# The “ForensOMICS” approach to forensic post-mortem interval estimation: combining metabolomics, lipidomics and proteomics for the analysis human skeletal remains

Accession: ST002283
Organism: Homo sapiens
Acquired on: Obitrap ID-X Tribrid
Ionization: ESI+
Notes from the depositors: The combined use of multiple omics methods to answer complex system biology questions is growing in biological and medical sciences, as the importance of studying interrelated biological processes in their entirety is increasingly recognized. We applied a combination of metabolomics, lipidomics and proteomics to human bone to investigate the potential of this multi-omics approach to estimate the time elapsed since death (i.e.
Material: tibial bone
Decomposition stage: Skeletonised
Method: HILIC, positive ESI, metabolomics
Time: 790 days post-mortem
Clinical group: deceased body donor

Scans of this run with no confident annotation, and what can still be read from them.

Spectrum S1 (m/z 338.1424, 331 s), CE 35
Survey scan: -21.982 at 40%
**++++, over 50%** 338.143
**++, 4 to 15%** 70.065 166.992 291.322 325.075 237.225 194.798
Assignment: Composition C12H21N5NaO5+; not identified further. This ion alone may not settle the call.

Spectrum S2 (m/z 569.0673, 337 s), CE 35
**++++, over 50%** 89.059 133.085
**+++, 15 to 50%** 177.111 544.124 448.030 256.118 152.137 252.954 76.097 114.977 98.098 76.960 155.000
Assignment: Unknown. The spectrum may be mixed.

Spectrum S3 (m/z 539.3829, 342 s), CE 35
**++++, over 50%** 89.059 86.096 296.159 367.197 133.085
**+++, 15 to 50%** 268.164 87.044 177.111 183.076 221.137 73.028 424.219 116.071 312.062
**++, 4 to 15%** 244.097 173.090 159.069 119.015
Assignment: No annotation. The spectrum may be mixed.

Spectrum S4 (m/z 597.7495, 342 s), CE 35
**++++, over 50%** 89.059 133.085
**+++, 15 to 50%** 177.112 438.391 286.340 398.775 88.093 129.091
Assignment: Unassigned. The spectrum may be mixed.

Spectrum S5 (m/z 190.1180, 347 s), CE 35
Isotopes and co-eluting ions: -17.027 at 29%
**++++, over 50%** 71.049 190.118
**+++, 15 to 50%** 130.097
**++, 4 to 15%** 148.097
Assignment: C7H16N3O3+; most likely C7H15N3O3 as [M+H]+. No structure assigned. Estimated probability 0.75.
Peaks: 71.049 = C4H7O+; 130.097 = C5H12N3O+; 148.097 = C6H14NO3+; 190.118 = C7H16N3O3+ precursor

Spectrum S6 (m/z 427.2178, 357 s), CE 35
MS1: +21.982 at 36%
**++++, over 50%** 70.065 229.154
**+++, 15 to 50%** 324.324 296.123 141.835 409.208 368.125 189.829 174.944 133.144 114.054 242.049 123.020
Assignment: Mass differences fit H2O to 409.208. Tentative formulas, best first: C19H31N4O7+ (46% of fragment height).

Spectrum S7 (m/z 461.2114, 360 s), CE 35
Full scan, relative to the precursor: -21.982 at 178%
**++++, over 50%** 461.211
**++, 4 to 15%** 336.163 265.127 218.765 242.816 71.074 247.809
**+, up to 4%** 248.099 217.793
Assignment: Best ion formula, uncertain: C19H30N6NaO6+. This ion alone may not settle the call.

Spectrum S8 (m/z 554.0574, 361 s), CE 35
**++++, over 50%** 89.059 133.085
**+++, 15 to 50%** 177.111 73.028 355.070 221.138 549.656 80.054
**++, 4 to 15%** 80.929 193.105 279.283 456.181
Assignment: Unassigned. The spectrum may be mixed.

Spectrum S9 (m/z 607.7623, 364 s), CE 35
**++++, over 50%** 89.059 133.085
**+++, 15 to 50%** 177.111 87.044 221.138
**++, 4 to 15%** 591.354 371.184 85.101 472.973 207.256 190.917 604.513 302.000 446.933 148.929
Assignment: Unknown. The spectrum may be mixed.

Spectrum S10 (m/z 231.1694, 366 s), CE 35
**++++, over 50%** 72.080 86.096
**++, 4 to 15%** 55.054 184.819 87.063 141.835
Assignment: Tentatively ValylIsoleucine, CCC(C)C(NC(=O)C(N)C(C)C)C(=O)O or a related isomer (C11H22N2O3, [M+H]+). Class: Carboxylic acids and derivatives. Estimated probability 0.54.
Peaks: 55.054 = C4H7+; 72.080 = C4H10N+; 86.096 = C5H12N+

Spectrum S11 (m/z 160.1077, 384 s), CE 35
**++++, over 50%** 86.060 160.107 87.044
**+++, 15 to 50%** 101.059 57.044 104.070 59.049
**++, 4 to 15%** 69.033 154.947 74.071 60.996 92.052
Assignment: [M+H]+ of C6H13N3O2; best candidate, uncertain: 4-[(N'-methylcarbamimidoyl)amino]butanoic acid, CN=C(N)NCCCC(=O)O. Estimated probability 0.67.
Ranked candidates for C6H13N3O2 [M+H]+: 4-[(N'-methylcarbamimidoyl)amino]butanoic acid, CN=C(N)NCCCC(=O)O, p=0.67; other, p=0.33
Peaks: 57.044 = C2H5N2+; 59.049 = C3H7O+; 69.033 = C4H5O+; 86.060 = C4H8NO+; 87.044 = C4H7O2+; 101.059 = C5H9O2+; 104.070 = C4H10NO2+; 160.107 = C6H14N3O2+ precursor

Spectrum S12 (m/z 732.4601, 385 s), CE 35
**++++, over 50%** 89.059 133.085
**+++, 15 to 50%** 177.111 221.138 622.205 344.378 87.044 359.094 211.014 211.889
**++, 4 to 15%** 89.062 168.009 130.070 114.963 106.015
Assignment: Not annotated. The spectrum may be mixed.

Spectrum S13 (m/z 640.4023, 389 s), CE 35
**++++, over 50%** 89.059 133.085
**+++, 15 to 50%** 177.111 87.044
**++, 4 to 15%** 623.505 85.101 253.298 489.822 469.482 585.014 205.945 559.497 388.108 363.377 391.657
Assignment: Tentative formulas, best first: C34H58NO10+ (49% of fragment height). The spectrum may be mixed.

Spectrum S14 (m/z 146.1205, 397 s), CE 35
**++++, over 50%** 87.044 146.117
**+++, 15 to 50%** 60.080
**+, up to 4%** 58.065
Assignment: Unknown. The spectrum may be mixed.

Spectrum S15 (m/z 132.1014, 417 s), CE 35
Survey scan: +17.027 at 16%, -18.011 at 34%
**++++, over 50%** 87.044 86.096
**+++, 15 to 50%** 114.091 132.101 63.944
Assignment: C6H14NO2+; most likely C6H13NO2 as [M+H]+. No structure assigned. Estimated probability 0.87.
Peaks: 86.096 = C5H12N+; 87.044 = C4H7O2+; 114.091 = C6H12NO+; 132.101 = C6H14NO2+ precursor

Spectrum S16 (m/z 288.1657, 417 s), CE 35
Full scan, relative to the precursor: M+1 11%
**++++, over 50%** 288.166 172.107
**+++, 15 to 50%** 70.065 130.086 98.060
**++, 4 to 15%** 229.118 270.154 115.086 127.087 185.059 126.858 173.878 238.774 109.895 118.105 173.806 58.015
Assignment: C11H22N5O4+; most likely C11H21N5O4 as [M+H]+. No structure assigned. Class: Carboxylic acids and derivatives. This scan alone may not settle the call. Estimated probability 0.90.
Peaks: 70.065 = C4H8N+; 98.060 = C5H8NO+; 115.086 = C5H11N2O+; 127.087 = C6H11N2O+; 130.086 = C6H12NO2+; 172.107 = C7H14N3O2+; 229.118 = C10H17N2O4+; 270.154 = C11H20N5O3+; 288.166 = C11H22N5O4+ precursor

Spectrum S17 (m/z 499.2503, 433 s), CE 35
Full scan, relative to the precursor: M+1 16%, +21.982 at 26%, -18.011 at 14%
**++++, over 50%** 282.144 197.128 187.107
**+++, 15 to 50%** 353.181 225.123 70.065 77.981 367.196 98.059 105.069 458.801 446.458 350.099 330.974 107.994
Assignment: No confident match or formula.

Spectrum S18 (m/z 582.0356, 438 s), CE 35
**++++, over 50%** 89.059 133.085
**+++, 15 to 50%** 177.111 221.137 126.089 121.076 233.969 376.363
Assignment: Unassigned.

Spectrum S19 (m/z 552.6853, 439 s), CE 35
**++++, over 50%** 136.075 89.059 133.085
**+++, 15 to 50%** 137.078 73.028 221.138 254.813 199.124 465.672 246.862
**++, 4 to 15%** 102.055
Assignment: Unassigned. The spectrum may be mixed.

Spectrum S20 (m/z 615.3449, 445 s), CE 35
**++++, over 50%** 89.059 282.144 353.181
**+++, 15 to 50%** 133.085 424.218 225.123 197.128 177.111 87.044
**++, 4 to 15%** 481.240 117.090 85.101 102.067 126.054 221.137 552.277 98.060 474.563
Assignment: No annotation. The spectrum may be mixed.

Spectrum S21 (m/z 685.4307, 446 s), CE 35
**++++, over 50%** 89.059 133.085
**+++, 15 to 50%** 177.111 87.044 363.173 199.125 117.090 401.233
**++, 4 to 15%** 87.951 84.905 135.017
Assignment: Not annotated.

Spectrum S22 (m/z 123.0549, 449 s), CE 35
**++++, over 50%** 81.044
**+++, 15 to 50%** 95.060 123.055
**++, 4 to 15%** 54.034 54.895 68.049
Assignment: [M+H-H2O]+ of C6H8N2O2, probably imidazole propionate, O=C(O)CCc1c[nH]cn1. Estimated probability 0.81.
Ranked candidates for C6H8N2O2 [M+H-H2O]+: imidazole propionate, O=C(O)CCc1c[nH]cn1, p=0.81; other, p=0.19
Peaks: 54.034 = C3H4N+; 68.049 = C4H6N+; 81.044 = C4H5N2+; 95.060 = C5H7N2+; 123.055 = C6H7N2O+ precursor

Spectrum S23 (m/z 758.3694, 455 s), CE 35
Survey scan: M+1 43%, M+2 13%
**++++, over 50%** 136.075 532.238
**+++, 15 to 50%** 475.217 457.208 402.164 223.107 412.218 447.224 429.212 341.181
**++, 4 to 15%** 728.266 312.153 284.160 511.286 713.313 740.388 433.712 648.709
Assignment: No annotation.

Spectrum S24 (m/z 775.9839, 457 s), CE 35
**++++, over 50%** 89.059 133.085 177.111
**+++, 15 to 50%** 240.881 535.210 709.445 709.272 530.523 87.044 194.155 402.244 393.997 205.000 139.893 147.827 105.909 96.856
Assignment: Unknown. The spectrum may be mixed.

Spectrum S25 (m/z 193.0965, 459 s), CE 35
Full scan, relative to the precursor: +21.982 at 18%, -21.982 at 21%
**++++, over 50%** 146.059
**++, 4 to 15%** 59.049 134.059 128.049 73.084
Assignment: C10H13N2O2+; most likely C10H12N2O2 as [M+H]+. No structure assigned. Estimated probability 0.88.
Peaks: 59.049 = C3H7O+; 128.049 = C9H6N+; 134.059 = C8H8NO+; 146.059 = C9H8NO+
